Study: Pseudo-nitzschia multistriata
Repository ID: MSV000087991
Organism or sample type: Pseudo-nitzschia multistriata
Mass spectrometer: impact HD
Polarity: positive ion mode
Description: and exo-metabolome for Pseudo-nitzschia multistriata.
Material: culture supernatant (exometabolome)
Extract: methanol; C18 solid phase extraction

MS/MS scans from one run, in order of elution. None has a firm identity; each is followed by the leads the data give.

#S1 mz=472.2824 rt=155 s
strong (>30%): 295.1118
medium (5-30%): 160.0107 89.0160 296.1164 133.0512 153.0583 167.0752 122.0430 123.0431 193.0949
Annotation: By mass alone: 133.0512 C6H5N4+. No formula scored well. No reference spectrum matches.

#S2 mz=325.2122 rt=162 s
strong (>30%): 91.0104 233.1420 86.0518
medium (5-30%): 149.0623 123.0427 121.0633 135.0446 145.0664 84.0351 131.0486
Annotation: No formula scored well. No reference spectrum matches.

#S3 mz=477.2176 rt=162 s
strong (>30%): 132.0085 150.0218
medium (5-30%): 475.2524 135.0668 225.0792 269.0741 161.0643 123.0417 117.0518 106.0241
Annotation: By mass alone: 135.0668 C6H7N4+. No formula scored well. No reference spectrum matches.

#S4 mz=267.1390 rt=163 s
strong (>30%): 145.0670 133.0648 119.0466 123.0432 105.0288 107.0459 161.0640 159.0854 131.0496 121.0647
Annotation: By mass alone: 121.0647 C8H9O+. No formula scored well. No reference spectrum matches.

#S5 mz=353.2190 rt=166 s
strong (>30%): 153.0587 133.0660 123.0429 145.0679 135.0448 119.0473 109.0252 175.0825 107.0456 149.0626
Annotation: No formula scored well. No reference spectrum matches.

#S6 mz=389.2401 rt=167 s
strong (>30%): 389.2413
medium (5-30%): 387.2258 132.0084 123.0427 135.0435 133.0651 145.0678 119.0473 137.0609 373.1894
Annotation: No formula scored well. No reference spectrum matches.

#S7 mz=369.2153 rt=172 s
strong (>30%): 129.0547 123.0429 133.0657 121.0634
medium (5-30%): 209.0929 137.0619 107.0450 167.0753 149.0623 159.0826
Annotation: By mass alone: 129.0547 C6H9O3+. No formula scored well. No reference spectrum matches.

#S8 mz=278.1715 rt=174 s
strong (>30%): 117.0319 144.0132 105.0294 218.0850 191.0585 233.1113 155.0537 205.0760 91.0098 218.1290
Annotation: No formula scored well. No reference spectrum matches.

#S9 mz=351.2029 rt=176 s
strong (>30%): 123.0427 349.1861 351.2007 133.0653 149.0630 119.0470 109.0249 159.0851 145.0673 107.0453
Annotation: Candidate ion formulas, none certain: C17H27N4O4+ (score 0.22, explains 47%). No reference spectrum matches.

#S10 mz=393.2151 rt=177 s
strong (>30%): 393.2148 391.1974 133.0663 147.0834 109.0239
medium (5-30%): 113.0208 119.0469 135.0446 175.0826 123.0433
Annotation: Main product ions: 119.0469 C6H8NaO+, 113.0208 C3H6NaO3+. Best ion formula, uncertain: C22H30N2NaO3+.

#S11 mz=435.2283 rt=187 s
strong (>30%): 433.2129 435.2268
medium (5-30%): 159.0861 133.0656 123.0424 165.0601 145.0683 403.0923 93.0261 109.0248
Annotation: No formula scored well. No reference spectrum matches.

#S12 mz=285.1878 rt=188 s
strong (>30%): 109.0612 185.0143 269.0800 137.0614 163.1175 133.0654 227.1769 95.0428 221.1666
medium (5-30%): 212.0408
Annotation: No formula scored well. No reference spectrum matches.

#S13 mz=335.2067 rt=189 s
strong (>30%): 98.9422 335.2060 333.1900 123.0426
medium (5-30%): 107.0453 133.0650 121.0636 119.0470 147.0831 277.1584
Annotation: No formula scored well. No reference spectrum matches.

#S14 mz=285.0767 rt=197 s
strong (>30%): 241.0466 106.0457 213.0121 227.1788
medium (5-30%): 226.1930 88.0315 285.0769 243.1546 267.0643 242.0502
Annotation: Best ion formula, uncertain: C16H13O5+. A better scan would help confirm this. Much of the strong signal is not assigned to this ion.

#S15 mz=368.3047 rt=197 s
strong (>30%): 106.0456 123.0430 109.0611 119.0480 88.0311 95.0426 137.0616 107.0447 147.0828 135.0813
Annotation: No formula scored well. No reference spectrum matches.
